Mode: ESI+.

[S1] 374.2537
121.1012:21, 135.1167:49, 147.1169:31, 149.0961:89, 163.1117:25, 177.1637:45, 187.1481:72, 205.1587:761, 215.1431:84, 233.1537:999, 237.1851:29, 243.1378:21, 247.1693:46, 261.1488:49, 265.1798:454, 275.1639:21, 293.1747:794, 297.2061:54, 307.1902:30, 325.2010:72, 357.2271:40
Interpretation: Likely formula C19H32O6 ([M+NH4]+, ion C19H36NO6+). (p = 0.99). Retention 10.4 min.
Peak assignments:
- 135.1167 C10H15+
- 149.0961 C10H13O+
- 177.1637 C13H21+
- 187.1481 C14H19+
- 205.1587 C14H21O+
- 247.1693 C16H23O2+
- 261.1488 C16H21O3+
- 265.1798 C16H25O3+
- 293.1747 C17H25O4+ (loss of C2H11NO2)
- 297.2061 C17H29O4+ (loss of C2H7NO2)
- 325.2010 C18H29O5+ (loss of CH7NO)
- 357.2271 C19H33O6+ (loss of NH3)

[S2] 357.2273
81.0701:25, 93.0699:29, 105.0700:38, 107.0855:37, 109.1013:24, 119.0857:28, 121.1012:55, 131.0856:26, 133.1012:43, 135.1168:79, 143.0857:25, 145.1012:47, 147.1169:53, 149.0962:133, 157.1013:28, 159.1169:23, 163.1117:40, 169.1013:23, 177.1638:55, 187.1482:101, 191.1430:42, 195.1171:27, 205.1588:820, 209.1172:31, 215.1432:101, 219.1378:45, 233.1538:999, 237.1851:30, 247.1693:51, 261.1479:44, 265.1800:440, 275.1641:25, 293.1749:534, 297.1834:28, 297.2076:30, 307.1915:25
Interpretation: Likely formula C19H32O6 ([M+H]+, ion C19H33O6+). Likely class: Fatty Acyls. (p = 0.98). Retention 10.4 min.
Peak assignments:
- 121.1012 C9H13+
- 133.1012 C10H13+
- 135.1168 C10H15+
- 145.1012 C11H13+
- 147.1169 C11H15+
- 149.0962 C10H13O+
- 163.1117 C11H15O+
- 177.1638 C13H21+
- 187.1482 C14H19+
- 191.1430 C13H19O+
- 205.1588 C14H21O+
- 247.1693 C16H23O2+
- 261.1479 C16H21O3+ (loss of C3H12O3)
- 265.1800 C16H25O3+ (loss of C3H8O3)
- 293.1749 C17H25O4+ (loss of C2H8O2)

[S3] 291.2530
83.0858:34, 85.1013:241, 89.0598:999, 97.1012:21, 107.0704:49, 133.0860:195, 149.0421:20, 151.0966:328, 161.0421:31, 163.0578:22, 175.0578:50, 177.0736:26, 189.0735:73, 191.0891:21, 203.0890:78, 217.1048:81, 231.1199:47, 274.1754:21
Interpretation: [M+H]+ of C16H34O4; a weak lead is 2-[2-(2-decoxyethoxy)ethoxy]ethanol, CCCCCCCCCCOCCOCCOCCO or something close to it. Likely class: Organooxygen compounds. (p = 0.55). Retention 10.4 min.
Structure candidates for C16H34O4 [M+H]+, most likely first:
- 2-[2-(2-decoxyethoxy)ethoxy]ethanol, CCCCCCCCCCOCCOCCOCCO 55%
- 2-[2-[2-(8-methylnonoxy)ethoxy]ethoxy]ethanol, CC(C)CCCCCCCOCCOCCOCCO 7%
- 2-[2-[2-(3-methylnonoxy)ethoxy]ethoxy]ethanol, CCCCCCC(C)CCOCCOCCOCCO 3%
- 2-[2-[2-(7-methylnonoxy)ethoxy]ethoxy]ethanol, CCC(C)CCCCCCOCCOCCOCCO 3%
- other 32%
Peak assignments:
- 85.1013 C6H13+
- 107.0704 C4H11O3+
- 151.0966 C6H15O4+

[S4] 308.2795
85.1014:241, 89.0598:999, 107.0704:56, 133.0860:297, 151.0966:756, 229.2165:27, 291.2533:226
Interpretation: [M+NH4]+ of C16H34O4; a weak lead is 2-[2-(2-decoxyethoxy)ethoxy]ethanol, CCCCCCCCCCOCCOCCOCCO or something close to it. Likely class: Organooxygen compounds. (p = 0.56). Retention 10.4 min.
Structure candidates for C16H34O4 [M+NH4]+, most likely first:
- 2-[2-(2-decoxyethoxy)ethoxy]ethanol, CCCCCCCCCCOCCOCCOCCO 56%
- 2-[2-[2-(8-methylnonoxy)ethoxy]ethoxy]ethanol, CC(C)CCCCCCCOCCOCCOCCO 11%
- other 33%
Peak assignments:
- 85.1014 C6H13+
- 107.0704 C4H11O3+
- 151.0966 C6H15O4+
- 291.2533 C16H35O4+ (loss of NH3)

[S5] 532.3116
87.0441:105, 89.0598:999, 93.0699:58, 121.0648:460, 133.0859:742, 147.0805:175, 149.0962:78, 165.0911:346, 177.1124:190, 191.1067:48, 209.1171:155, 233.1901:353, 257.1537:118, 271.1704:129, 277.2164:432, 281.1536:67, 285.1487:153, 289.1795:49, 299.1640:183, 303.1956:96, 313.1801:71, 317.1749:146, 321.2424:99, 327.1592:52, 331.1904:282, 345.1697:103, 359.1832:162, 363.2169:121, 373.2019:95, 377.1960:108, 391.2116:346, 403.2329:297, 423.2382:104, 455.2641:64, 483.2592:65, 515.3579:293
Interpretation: Likely formula C26H42O10 ([M+NH4]+, ion C26H46NO10+). (p = 0.84). Retention 10.5 min.
Peak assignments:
- 87.0441 C4H7O2+
- 89.0598 C4H9O2+
- 93.0699 C7H9+
- 121.0648 C8H9O+
- 133.0859 C6H13O3+
- 147.0805 C10H11O+
- 149.0962 C10H13O+
- 165.0911 C10H13O2+
- 177.1124 C8H17O4+
- 191.1067 C12H15O2+
- 209.1171 C12H17O3+
- 233.1901 C16H25O+
- 257.1537 C17H21O2+
- 271.1704 C18H23O2+
- 277.2164 C18H29O2+
- 281.1536 C19H21O2+
- 285.1487 C18H21O3+
- 289.1795 C18H25O3+
- 321.2424 C20H33O3+
- 403.2329 C20H35O8+
- 423.2382 C23H35O7+
- 455.2641 C24H39O8+ (loss of C2H7NO2)
- 483.2592 C25H39O9+ (loss of CH7NO)

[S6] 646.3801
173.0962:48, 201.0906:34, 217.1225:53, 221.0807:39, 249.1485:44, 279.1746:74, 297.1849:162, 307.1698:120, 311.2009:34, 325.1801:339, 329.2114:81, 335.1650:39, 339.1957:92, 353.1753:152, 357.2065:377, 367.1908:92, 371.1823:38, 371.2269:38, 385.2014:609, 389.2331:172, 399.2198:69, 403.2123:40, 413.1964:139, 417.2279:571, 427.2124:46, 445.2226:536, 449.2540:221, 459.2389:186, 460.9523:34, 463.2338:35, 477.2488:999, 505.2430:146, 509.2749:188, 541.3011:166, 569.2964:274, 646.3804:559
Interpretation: Tentative composition C32H56NO12+. A better scan would help confirm this. Some main peaks are unassigned, so the spectrum may be mixed. Retention 10.5 min.

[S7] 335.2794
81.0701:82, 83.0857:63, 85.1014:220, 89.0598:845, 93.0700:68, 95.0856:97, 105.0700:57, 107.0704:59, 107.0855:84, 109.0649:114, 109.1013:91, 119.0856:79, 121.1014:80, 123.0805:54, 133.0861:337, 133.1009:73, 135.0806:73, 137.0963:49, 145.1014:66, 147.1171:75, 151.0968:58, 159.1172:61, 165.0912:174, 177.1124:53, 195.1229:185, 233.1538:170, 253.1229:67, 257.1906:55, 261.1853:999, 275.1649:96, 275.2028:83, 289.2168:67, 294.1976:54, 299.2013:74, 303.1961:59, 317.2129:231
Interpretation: Likely formula C18H38O5 ([M+H]+, ion C18H39O5+). Likely class: Organooxygen compounds. (p = 0.97). Retention 10.5 min.
Structure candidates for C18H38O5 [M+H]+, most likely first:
- 2-[2-[2-(2-decoxyethoxy)ethoxy]ethoxy]ethanol, CCCCCCCCCCOCCOCCOCCOCCO 20%
- other 80%
Peak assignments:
- 81.0701 C6H9+
- 83.0857 C6H11+
- 85.1014 C6H13+
- 93.0700 C7H9+
- 95.0856 C7H11+
- 105.0700 C8H9+
- 107.0704 C4H11O3+
- 107.0855 C8H11+
- 109.0649 C7H9O+
- 109.1013 C8H13+
- 119.0856 C9H11+
- 121.1014 C9H13+
- 123.0805 C8H11O+
- 133.1009 C10H13+
- 135.0806 C9H11O+
- 137.0963 C9H13O+
- 145.1014 C11H13+
- 147.1171 C11H15+
- 151.0968 C6H15O4+
- 159.1172 C12H15+
- 195.1229 C8H19O5+

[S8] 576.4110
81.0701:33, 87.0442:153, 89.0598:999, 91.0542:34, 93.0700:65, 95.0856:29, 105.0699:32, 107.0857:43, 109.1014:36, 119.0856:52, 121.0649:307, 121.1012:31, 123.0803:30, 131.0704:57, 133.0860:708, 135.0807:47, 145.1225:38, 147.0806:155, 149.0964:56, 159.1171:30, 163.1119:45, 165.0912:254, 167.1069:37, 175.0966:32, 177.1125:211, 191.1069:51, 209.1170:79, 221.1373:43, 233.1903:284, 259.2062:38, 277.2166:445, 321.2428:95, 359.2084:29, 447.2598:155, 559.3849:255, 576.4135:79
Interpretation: Tentatively Anapoe-X-114, CC(C)(C)CC(C)(C)c1ccc(OCCOCCOCCOCCOCCOCCOCCOCCO)cc1 (C30H54O9, [M+NH4]+). (p = 0.52). Retention 10.5 min.
Structure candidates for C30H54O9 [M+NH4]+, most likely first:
- Anapoe-X-114, CC(C)(C)CC(C)(C)c1ccc(OCCOCCOCCOCCOCCOCCOCCOCCO)cc1 52%
- CCCCCCCCc1ccc(OCCOCCOCCOCCOCCOCCOCCOCCO)cc1 11%
- other 37%
Peak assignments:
- 87.0442 C4H7O2+
- 89.0598 C4H9O2+
- 93.0700 C7H9+
- 107.0857 C8H11+
- 119.0856 C9H11+
- 121.0649 C8H9O+
- 131.0704 C6H11O3+
- 133.0860 C6H13O3+
- 135.0807 C9H11O+
- 147.0806 C10H11O+
- 149.0964 C10H13O+
- 163.1119 C11H15O+
- 165.0912 C10H13O2+
- 177.1125 C8H17O4+
- 191.1069 C12H15O2+
- 209.1170 C12H17O3+
- 233.1903 C16H25O+
- 277.2166 C18H29O2+
- 447.2598 C22H39O9+
- 559.3849 C30H55O9+ (loss of NH3)
- 576.4135 precursor

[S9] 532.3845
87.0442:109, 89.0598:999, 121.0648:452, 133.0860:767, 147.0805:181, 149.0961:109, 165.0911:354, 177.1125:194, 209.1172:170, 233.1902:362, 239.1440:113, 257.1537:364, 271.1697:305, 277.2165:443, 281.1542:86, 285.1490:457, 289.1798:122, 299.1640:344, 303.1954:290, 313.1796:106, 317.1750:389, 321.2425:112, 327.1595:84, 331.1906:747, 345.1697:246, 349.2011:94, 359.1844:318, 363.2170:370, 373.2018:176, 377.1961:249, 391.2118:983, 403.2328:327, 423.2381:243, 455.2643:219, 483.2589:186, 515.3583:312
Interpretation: [M+NH4]+ of C28H50O8; a weak lead is CC(C)(C)CC(C)(C)c1ccc(OCCOCCOCCOCCOCCOCCOCCO)cc1 or something close to it. Likely class: Benzene and substituted derivatives. (p = 0.51). Retention 10.5 min.
Structure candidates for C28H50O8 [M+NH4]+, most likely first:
- CC(C)(C)CC(C)(C)c1ccc(OCCOCCOCCOCCOCCOCCOCCO)cc1 29%
- other 71%
Peak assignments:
- 87.0442 C4H7O2+
- 121.0648 C8H9O+
- 147.0805 C10H11O+
- 149.0961 C10H13O+
- 165.0911 C10H13O2+
- 209.1172 C12H17O3+
- 233.1902 C16H25O+
- 239.1440 C17H19O+
- 257.1537 C17H21O2+
- 271.1697 C18H23O2+
- 277.2165 C18H29O2+
- 281.1542 C19H21O2+
- 285.1490 C18H21O3+
- 289.1798 C18H25O3+
- 403.2328 C20H35O8+
- 515.3583 C28H51O8+ (loss of NH3)

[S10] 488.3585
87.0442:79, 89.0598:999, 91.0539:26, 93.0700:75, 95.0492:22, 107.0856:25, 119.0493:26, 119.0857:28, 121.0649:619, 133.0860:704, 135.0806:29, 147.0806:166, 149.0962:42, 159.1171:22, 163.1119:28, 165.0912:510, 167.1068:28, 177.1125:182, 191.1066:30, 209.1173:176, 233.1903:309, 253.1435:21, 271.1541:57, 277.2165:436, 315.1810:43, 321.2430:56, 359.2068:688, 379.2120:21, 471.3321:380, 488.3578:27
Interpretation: Likely CC(C)(C)CC(C)(C)c1ccc(OCCOCCOCCOCCOCCOCCO)cc1 (C26H46O7, [M+NH4]+). Likely class: Benzene and substituted derivatives. (p = 0.78). Retention 10.5 min.
Structure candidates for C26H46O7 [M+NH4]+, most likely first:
- CC(C)(C)CC(C)(C)c1ccc(OCCOCCOCCOCCOCCOCCO)cc1 78%
- other 22%
Peak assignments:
- 87.0442 C4H7O2+
- 93.0700 C7H9+
- 121.0649 C8H9O+
- 147.0806 C10H11O+
- 149.0962 C10H13O+
- 165.0912 C10H13O2+
- 209.1173 C12H17O3+
- 233.1903 C16H25O+ (piece *CCOc1ccc(C(C)(C)CC(C)(C)C)cc1)
- 271.1541 C14H23O5+
- 315.1810 C16H27O6+
- 359.2068 C18H31O7+ (piece *c1ccc(OCCOCCOCCOCCOCCOCCO)cc1)
- 471.3321 C26H47O7+ (loss of NH3)
- 488.3578 precursor

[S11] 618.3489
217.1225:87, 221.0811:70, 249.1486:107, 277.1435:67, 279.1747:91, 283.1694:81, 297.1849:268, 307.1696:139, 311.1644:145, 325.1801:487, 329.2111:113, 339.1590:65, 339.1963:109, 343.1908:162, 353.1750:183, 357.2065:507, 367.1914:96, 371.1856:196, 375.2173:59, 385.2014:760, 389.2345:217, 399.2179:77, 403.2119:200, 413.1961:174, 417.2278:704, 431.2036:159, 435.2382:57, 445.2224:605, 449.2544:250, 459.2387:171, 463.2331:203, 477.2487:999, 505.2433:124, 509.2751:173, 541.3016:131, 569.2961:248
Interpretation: The ion is C30H52NO12+. A better scan would help confirm this. Some main peaks are unassigned, so the spectrum may be mixed. Retention 10.5 min.

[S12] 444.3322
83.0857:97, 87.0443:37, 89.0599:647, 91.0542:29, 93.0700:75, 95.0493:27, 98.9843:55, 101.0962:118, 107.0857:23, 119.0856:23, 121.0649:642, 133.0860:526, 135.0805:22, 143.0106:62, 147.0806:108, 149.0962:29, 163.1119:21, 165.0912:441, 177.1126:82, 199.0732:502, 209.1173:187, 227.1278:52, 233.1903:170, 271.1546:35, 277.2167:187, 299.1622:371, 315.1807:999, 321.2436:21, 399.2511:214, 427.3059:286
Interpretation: [M+NH4]+ of C24H42O6; a weak lead is CC(C)(C)CC(C)(C)c1ccc(OCCOCCOCCOCCOCCO)cc1 or something close to it. Likely class: Benzene and substituted derivatives. (p = 0.52). Retention 10.5 min.
Structure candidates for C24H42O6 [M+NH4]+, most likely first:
- CC(C)(C)CC(C)(C)c1ccc(OCCOCCOCCOCCOCCO)cc1 35%
- other 65%
Peak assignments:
- 83.0857 C6H11+
- 93.0700 C7H9+
- 101.0962 C6H13O+
- 121.0649 C8H9O+
- 147.0806 C10H11O+
- 165.0912 C10H13O2+
- 209.1173 C12H17O3+
- 227.1278 C12H19O4+
- 233.1903 C16H25O+
- 315.1807 C16H27O6+
- 427.3059 C24H43O6+ (loss of NH3)

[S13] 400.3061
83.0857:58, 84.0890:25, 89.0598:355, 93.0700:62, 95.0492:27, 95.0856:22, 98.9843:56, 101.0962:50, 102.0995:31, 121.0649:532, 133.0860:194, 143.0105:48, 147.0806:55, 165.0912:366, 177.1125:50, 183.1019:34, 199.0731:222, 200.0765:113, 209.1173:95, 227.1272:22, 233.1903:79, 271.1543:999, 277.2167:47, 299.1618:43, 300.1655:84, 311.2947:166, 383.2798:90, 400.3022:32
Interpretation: [M+NH4]+ of C22H38O5; a weak lead is Triton X-45(n=4), CC(C)(C)CC(C)(C)c1ccc(OCCOCCOCCOCCO)cc1 or something close to it. (p = 0.51). Retention 10.5 min.
Structure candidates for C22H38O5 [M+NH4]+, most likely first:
- Triton X-45(n=4), CC(C)(C)CC(C)(C)c1ccc(OCCOCCOCCOCCO)cc1 35%
- other 65%
Peak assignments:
- 83.0857 C6H11+
- 93.0700 C7H9+
- 101.0962 C6H13O+
- 121.0649 C8H9O+
- 147.0806 C10H11O+
- 165.0912 C10H13O2+
- 209.1173 C12H17O3+
- 271.1543 C14H23O5+
- 311.2947 C20H39O2+ (loss of C2H3NO3)
- 383.2798 C22H39O5+ (loss of NH3)
- 400.3022 precursor

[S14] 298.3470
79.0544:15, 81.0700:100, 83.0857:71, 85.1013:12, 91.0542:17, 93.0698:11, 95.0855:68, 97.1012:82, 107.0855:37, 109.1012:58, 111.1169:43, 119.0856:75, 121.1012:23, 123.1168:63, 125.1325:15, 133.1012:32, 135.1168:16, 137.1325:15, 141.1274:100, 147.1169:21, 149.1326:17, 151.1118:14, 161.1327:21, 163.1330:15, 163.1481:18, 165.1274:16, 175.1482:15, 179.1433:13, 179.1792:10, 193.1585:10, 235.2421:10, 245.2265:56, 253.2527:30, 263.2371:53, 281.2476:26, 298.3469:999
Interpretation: Tentative composition C20H44N+. Retention 10.5 min.

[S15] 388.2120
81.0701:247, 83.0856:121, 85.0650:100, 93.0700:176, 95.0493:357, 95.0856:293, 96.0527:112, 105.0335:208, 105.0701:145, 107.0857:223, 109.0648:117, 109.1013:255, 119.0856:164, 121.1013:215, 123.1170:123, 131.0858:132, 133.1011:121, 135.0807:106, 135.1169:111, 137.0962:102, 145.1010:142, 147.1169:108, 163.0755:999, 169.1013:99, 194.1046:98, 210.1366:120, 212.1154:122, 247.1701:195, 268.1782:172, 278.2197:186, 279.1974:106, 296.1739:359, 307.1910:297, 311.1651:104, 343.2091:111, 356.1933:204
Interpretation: Tentative composition C22H30NO5+. (p = 0.81). Retention 10.5 min.
Peak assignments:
- 81.0701 C6H9+
- 83.0856 C6H11+
- 85.0650 C5H9O+
- 93.0700 C7H9+
- 95.0493 C6H7O+
- 95.0856 C7H11+
- 105.0335 C7H5O+
- 105.0701 C8H9+
- 107.0857 C8H11+
- 109.0648 C7H9O+
- 109.1013 C8H13+
- 119.0856 C9H11+
- 121.1013 C9H13+
- 123.1170 C9H15+
- 131.0858 C10H11+
- 133.1011 C10H13+
- 135.0807 C9H11O+
- 135.1169 C10H15+
- 137.0962 C9H13O+
- 145.1010 C11H13+
- 147.1169 C11H15+
- 163.0755 C10H11O2+
- 169.1013 C13H13+
- 247.1701 C16H23O2+
- 279.1974 C20H25N+•
- 307.1910 C18H27O4+ (loss of C4H3NO)
- 311.1651 C20H23O3+ (loss of C2H7NO2)

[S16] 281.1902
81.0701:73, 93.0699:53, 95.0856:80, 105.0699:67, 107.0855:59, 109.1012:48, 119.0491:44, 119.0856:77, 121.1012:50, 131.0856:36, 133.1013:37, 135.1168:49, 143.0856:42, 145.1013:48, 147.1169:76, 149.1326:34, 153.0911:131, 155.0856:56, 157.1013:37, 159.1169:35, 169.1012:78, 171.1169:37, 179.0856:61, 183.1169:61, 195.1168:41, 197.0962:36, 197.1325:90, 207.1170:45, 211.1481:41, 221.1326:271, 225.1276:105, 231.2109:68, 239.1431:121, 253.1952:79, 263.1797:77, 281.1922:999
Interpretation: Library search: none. Formula: undetermined. Precursor loses H2O to 263.1797, CO to 253.1952, C3H6 to 239.1431, C4H8 to 225.1276. Small ions: 171.1169 C13H15+, 169.1012 C13H13+, 159.1169 C12H15+, 157.1013 C12H13+, 155.0856 C12H11+, 149.1326 C11H17+, 147.1169 C11H15+, 145.1013 C11H13+, 143.0856 C11H11+, 135.1168 C10H15+, 133.1013 C10H13+, 131.0856 C10H11+, 121.1012 C9H13+, 119.0856 C9H11+, 109.1012 C8H13+, 107.0855 C8H11+, 105.0699 C8H9+, 95.0856 C7H11+, 93.0699 C7H9+, 81.0701 C6H9+. Retention 10.6 min.

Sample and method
Source given for the study: environmental samples
MS platform: Q Exactive
Study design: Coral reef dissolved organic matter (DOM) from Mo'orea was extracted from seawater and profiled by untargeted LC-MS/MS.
Setting: coral reef, Mo'orea
Method: Q Exactive LC-MS/MS, PPL extract
Material: seawater DOM (PPL extract)
Title: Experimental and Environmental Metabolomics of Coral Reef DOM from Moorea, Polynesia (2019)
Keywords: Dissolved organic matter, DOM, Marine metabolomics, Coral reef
